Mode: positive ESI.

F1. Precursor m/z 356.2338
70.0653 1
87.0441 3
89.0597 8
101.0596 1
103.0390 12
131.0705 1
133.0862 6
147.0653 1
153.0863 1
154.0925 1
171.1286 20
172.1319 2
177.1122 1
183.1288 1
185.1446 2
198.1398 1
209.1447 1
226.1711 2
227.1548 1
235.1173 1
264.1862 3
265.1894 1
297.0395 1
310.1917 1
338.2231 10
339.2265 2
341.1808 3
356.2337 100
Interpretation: Neutral losses: H2O to 338.2231. By mass alone: 147.0653 C6H11O4+, 133.0862 C6H13O3+, 131.0705 C6H11O3+, 103.0390 C4H7O3+, 101.0596 C5H9O2+, 89.0597 C4H9O2+, 87.0441 C4H7O2+. RT = 2.3 min

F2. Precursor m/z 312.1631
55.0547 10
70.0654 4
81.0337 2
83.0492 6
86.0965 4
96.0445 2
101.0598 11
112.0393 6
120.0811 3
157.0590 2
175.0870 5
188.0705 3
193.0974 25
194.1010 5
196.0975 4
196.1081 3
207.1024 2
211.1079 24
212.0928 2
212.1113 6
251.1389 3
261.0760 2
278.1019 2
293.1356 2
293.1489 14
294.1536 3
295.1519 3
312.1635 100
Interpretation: Tentative composition C15H23N2O5+. What was isolated is the M+1 isotope of that ion. RT = 2.3 min

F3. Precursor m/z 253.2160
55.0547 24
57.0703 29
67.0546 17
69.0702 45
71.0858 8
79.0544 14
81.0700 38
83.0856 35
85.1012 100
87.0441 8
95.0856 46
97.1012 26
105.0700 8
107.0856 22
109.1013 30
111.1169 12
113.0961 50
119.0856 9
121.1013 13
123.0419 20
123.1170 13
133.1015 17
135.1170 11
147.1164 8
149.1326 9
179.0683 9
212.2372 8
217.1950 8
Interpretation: Tentatively 10-keto palmitic acid, CCCCCCC(=O)CCCCCCCCC(=O)O (C16H30O3, [M+H-H2O]+). RT = 5.5 min.
Peak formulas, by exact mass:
  217.1950: C16H25+ loss of 2 H2O
  149.1326: C11H17+
  135.1170: C10H15+
  133.1015: C10H13+
  123.1170: C9H15+
  121.1013: C9H13+
  119.0856: C9H11+
  113.0961: C7H13O+
  111.1169: C8H15+
  109.1013: C8H13+
  107.0856: C8H11+
  105.0700: C8H9+
  97.1012: C7H13+
  95.0856: C7H11+
  87.0441: C4H7O2+
  85.1012: C6H13+
  83.0856: C6H11+
  81.0700: C6H9+
  79.0544: C6H7+
  71.0858: C5H11+
  69.0702: C5H9+
  67.0546: C5H7+
  57.0703: C4H9+
  55.0547: C4H7+
Possible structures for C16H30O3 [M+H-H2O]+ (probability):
  0.57 10-keto palmitic acid, CCCCCCC(=O)CCCCCCCCC(=O)O
  0.43 not listed

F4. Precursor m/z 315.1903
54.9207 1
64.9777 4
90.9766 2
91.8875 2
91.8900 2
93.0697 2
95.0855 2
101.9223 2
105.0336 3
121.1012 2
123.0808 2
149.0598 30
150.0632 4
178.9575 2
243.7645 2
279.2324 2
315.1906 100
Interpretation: By mass alone: 123.0808 C8H11O+, 121.1012 C9H13+, 95.0855 C7H11+, 93.0697 C7H9+. RT = 5.5 min

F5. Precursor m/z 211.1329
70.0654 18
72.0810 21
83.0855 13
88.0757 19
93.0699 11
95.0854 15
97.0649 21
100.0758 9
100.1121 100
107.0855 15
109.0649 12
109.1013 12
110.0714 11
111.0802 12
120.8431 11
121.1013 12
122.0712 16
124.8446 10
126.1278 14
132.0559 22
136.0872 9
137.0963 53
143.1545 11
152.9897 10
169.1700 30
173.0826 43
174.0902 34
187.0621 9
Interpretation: By mass alone: 137.0963 C9H13O+, 136.0872 C7H10N3+, 121.1013 C9H13+, 111.0802 C7H11O+, 109.1013 C8H13+, 109.0649 C7H9O+, 107.0855 C8H11+, 100.1121 C6H14N+, 97.0649 C6H9O+, 95.0854 C7H11+, 93.0699 C7H9+, 88.0757 C4H10NO+, 83.0855 C6H11+, 72.0810 C4H10N+. RT = 7.2 min

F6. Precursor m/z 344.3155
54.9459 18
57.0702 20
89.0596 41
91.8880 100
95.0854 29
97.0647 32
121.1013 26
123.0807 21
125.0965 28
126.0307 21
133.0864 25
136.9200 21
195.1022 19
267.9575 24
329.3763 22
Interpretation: Tentative composition C20H42NO3+. RT = 6.1 min

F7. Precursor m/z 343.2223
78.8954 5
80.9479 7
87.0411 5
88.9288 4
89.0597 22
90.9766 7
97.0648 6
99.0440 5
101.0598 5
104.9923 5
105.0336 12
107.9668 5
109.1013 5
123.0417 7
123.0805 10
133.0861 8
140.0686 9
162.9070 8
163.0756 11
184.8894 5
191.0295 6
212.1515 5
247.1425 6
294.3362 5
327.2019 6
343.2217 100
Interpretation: By mass alone: 133.0861 C6H13O3+, 123.0805 C8H11O+, 109.1013 C8H13+, 101.0598 C5H9O2+, 99.0440 C5H7O2+, 97.0648 C6H9O+, 89.0597 C4H9O2+. Ranked ion formulas (unconfirmed): C17H31N2O5+ (49% of fragment height). RT = 7.0 min

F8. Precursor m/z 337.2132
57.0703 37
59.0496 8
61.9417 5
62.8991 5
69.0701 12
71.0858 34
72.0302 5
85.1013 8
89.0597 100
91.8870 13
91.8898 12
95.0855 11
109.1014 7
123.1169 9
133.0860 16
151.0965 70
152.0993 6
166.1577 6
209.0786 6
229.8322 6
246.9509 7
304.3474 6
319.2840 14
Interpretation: By mass alone: 151.0965 C6H15O4+, 133.0860 C6H13O3+, 123.1169 C9H15+, 109.1014 C8H13+, 95.0855 C7H11+, 89.0597 C4H9O2+, 85.1013 C6H13+, 71.0858 C5H11+, 69.0701 C5H9+, 59.0496 C3H7O+, 57.0703 C4H9+. Ranked ion formulas (unconfirmed): C16H34O5P+ (67% of fragment height). RT = 6.1 min

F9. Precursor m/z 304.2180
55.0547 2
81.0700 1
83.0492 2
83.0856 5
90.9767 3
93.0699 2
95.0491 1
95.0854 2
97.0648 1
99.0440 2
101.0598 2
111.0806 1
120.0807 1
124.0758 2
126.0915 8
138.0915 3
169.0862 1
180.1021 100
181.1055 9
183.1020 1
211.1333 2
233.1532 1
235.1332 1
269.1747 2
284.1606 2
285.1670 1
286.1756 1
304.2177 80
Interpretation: By mass alone: 83.0856 C6H11+. RT = 3.3 min

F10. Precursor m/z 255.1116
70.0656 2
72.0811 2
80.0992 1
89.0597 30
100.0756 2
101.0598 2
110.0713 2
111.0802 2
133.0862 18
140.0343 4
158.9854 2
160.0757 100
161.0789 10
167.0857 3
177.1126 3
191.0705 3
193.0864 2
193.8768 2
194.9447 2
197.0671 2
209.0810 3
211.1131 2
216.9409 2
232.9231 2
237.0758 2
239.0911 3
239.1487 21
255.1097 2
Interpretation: By mass alone: 133.0862 C6H13O3+, 89.0597 C4H9O2+. RT = 0.9 min

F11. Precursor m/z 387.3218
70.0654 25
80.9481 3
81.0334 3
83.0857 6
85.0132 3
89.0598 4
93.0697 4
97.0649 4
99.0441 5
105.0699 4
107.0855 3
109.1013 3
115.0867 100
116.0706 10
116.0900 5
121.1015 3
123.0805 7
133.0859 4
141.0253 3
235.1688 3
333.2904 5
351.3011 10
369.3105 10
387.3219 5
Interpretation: [M+H]+ of C21H42N2O4; a weak lead is 3-hydroxyhexadecanoyl ornithine, CCCCCCCCCCCCCC(O)CC(=O)NC(CCCN)C(=O)O or something close to it. Likely class: Carboxylic acids and derivatives. RT = 4.5 min.
Peak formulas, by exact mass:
  387.3219: precursor
  369.3105: C21H41N2O3+ loss of H2O
  351.3011: C21H39N2O2+ loss of 2 H2O
  333.2904: C21H37N2O+ loss of 3 H2O
  123.0805: C8H11O+
  116.0706: C5H10NO2+
  115.0867: C5H11N2O+
  99.0441: C5H7O2+
  83.0857: C6H11+
  70.0654: C4H8N+
Possible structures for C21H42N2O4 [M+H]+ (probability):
  0.54 3-hydroxyhexadecanoyl ornithine, CCCCCCCCCCCCCC(O)CC(=O)NC(CCCN)C(=O)O
  0.46 not listed

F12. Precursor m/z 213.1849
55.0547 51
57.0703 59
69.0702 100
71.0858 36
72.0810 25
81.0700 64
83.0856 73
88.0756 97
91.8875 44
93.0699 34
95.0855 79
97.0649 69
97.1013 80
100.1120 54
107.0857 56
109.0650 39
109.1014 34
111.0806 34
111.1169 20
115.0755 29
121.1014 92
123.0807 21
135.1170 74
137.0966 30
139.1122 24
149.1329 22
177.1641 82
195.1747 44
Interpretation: Ion C13H25O2+, likely [M+H]+ of C13H24O2; structure open. RT = 6.0 min.
Peak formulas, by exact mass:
  195.1747: C13H23O+ loss of H2O
  177.1641: C13H21+ loss of 2 H2O
  149.1329: C11H17+ loss of C2H8O2
  139.1122: C9H15O+ loss of C4H10O
  135.1170: C10H15+ loss of C3H10O2
  115.0755: C6H11O2+ loss of C7H14
  111.1169: C8H15+
  111.0806: C7H11O+
  109.1014: C8H13+
  109.0650: C7H9O+
  107.0857: C8H11+
  97.1013: C7H13+
  97.0649: C6H9O+
  95.0855: C7H11+
  93.0699: C7H9+
  83.0856: C6H11+
  81.0700: C6H9+
  71.0858: C5H11+
  69.0702: C5H9+
  57.0703: C4H9+
  55.0547: C4H7+

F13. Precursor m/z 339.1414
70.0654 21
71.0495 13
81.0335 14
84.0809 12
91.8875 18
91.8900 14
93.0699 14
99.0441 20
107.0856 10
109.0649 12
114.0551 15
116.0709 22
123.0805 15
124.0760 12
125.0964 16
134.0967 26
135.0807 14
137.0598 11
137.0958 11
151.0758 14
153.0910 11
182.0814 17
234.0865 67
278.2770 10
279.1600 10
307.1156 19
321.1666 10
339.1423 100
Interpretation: Neutral losses: CH4O to 307.1156. By mass alone: 153.0910 C9H13O2+, 151.0758 C9H11O2+, 137.0958 C9H13O+, 137.0598 C8H9O2+, 135.0807 C9H11O+, 134.0967 C9H12N+, 125.0964 C8H13O+, 124.0760 C7H10NO+, 123.0805 C8H11O+, 116.0709 C5H10NO2+, 114.0551 C5H8NO2+, 109.0649 C7H9O+, 107.0856 C8H11+, 99.0441 C5H7O2+, 93.0699 C7H9+, 84.0809 C5H10N+, 81.0335 C5H5O+, 71.0495 C4H7O+, 70.0654 C4H8N+. RT = 2.7 min

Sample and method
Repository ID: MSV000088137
